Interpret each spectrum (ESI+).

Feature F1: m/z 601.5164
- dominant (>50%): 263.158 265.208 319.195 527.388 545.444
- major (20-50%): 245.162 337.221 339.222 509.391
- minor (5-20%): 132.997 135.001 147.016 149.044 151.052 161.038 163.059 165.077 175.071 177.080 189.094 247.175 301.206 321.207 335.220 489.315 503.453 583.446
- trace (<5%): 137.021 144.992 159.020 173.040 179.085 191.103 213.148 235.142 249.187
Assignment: Best ion formula, uncertain: C39H69O4+. A better scan would help confirm this. Much of the strong signal is not assigned to this ion. RT 27.5 min.

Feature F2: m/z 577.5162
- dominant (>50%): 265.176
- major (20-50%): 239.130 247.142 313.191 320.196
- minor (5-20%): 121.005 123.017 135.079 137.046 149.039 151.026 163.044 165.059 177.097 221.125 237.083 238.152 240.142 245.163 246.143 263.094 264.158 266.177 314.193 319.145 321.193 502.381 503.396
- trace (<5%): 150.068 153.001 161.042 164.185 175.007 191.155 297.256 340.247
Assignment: Composition C37H69O4+; not identified further. A better scan would help confirm this. Much of the strong signal is not assigned to this ion. RT 27.5 min.

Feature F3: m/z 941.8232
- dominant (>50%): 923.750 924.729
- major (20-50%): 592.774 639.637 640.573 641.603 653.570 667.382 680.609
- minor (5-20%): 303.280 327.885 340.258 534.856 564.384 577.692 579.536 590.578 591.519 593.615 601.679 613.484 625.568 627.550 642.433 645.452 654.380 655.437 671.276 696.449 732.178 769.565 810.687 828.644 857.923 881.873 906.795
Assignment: Best ion formula, uncertain: C59H109N2O6+. This ion alone may not settle the call. RT 27.5 min.

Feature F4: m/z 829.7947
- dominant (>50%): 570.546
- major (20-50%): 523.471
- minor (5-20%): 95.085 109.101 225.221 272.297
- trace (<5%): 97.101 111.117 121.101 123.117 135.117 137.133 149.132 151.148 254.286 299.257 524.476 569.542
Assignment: Small ions: 109.101 C8H13+, 95.085 C7H11+. RT 27.5 min.

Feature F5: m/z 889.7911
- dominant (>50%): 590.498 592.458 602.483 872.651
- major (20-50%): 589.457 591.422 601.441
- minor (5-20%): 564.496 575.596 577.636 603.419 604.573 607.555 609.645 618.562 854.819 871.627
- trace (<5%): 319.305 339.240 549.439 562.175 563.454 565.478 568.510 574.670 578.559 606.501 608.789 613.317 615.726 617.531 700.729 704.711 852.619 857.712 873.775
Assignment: Best ion formula, uncertain: C55H105N2O6+. This ion alone may not settle the call. Much of the strong signal is not assigned to this ion. RT 27.5 min.

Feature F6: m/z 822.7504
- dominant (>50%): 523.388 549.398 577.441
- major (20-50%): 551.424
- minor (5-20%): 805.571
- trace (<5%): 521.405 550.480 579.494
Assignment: Composition C51H100NO6+; not identified further. A better scan would help confirm this. Much of the strong signal is not assigned to this ion. RT 27.6 min.

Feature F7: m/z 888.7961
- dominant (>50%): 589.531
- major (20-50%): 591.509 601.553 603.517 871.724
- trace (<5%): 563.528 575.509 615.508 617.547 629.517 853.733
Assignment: Best ion formula, uncertain: C56H106NO6+. RT 27.6 min.

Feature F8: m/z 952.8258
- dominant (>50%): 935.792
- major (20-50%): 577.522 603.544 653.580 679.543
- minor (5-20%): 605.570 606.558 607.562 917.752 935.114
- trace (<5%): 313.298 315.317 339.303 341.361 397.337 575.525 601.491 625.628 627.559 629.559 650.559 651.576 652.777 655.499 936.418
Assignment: Composition C61H110NO6+; not identified further. A better scan would help confirm this. RT 27.7 min.

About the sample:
Sample origin: Homo sapiens
Instrument: LTQ Velos ETD
This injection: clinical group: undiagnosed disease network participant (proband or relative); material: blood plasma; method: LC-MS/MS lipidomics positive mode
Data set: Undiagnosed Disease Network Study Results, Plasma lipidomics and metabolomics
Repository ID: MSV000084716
